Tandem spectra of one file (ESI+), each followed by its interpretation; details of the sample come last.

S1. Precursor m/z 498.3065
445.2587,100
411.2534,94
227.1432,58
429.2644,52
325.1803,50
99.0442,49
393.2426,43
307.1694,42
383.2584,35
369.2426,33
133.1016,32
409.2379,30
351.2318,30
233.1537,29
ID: C26H44NO8+; most likely C26H40O8 as [M+NH4]+. No structure assigned. Retention time: 3.4 min.
Fragment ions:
- 99.0442 = C5H7O2+
- 133.1016 = C10H13+
- 227.1432 = C16H19O+
- 233.1537 = C15H21O2+
- 351.2318 = C24H31O2+
- 369.2426 = C24H33O3+
- 383.2584 = C25H35O3+
- 409.2379 = C26H33O4+
- 445.2587 = C26H37O6+

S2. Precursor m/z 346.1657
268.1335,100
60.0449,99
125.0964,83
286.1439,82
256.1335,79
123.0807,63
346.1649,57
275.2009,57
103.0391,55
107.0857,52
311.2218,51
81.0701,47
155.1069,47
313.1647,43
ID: Ion formula C19H24NO5+; adduct and structure open. This scan alone may not settle the call. Retention time: 3.4 min.
Fragment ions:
- 60.0449 = C2H6NO+
- 81.0701 = C6H9+
- 103.0391 = C4H7O3+
- 107.0857 = C8H11+
- 123.0807 = C8H11O+
- 125.0964 = C8H13O+
- 155.1069 = C9H15O2+
- 256.1335 = C16H18NO2+
- 268.1335 = C17H18NO2+
- 286.1439 = C17H20NO3+
- 346.1649 = C19H24NO5+ precursor

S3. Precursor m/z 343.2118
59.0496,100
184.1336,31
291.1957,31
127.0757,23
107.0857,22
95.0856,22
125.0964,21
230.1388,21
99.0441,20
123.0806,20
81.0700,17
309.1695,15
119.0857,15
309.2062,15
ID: Best ion formula, uncertain: C18H31O6+. Retention time: 3.4 min.
Fragment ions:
- 59.0496 = C3H7O+
- 81.0700 = C6H9+
- 95.0856 = C7H11+
- 99.0441 = C5H7O2+
- 107.0857 = C8H11+
- 119.0857 = C9H11+
- 123.0806 = C8H11O+
- 125.0964 = C8H13O+
- 127.0757 = C7H11O2+
- 309.1695 = C17H25O5+

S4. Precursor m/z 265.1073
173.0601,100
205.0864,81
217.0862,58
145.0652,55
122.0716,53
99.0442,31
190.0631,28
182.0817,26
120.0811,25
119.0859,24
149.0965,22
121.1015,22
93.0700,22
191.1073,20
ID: Ranked ion formulas (unconfirmed): C14H17O5+, score 0.71. If C14H17O5+: main product ions: 217.0862 C13H13O3+, 205.0864 C12H13O3+, 191.1073 C12H15O2+, 173.0601 C11H9O2+, 149.0965 C10H13O+, 145.0652 C10H9O+, 121.1015 C9H13+, 119.0859 C9H11+, 99.0442 C5H7O2+, 93.0700 C7H9+. Neutral losses: C2H4O2 to 205.0864, C2H2O3 to 191.1073. Retention time: 3.4 min.

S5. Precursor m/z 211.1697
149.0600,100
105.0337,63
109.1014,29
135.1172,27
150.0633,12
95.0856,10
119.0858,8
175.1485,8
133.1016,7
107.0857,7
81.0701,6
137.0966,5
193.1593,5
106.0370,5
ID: C13H23O2+; most likely C13H22O2 as [M+H]+. No structure assigned. Retention time: 3.4 min.

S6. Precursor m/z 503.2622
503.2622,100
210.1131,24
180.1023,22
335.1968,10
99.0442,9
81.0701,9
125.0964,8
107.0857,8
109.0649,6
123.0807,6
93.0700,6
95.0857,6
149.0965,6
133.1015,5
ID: Low-mass fragments fit 149.0965 C10H13O+, 133.1015 C10H13+, 125.0964 C8H13O+, 123.0807 C8H11O+, 109.0649 C7H9O+, 107.0857 C8H11+, 99.0442 C5H7O2+, 95.0857 C7H11+, 93.0700 C7H9+, 81.0701 C6H9+. Retention time: 3.5 min.

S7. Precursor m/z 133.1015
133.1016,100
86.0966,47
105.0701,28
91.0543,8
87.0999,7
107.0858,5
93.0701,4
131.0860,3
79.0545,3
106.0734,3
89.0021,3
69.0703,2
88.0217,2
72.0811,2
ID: Neutral losses: C2H4 to 105.0701, C3H6 to 91.0543. Low-mass fragments fit 131.0860 C10H11+, 107.0858 C8H11+, 105.0701 C8H9+, 93.0701 C7H9+, 91.0543 C7H7+, 79.0545 C6H7+. Possible markers: 91.0543 (benzyl or tropylium). Retention time: 3.5 min.

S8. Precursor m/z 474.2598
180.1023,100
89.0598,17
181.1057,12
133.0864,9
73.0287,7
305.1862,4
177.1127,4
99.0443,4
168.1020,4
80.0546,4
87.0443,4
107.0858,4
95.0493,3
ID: Ranked ion formulas (unconfirmed): C25H36N3O6+, score 0.30. Low-mass fragments fit 133.0864 C6H13O3+, 89.0598 C4H9O2+, 73.0287 C3H5O2+. Possible markers: 89.0598 (polyethylene glycol unit). Retention time: 3.5 min.

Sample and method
Organism or sample type: Homo sapiens
Acquired on: Q Exactive
Study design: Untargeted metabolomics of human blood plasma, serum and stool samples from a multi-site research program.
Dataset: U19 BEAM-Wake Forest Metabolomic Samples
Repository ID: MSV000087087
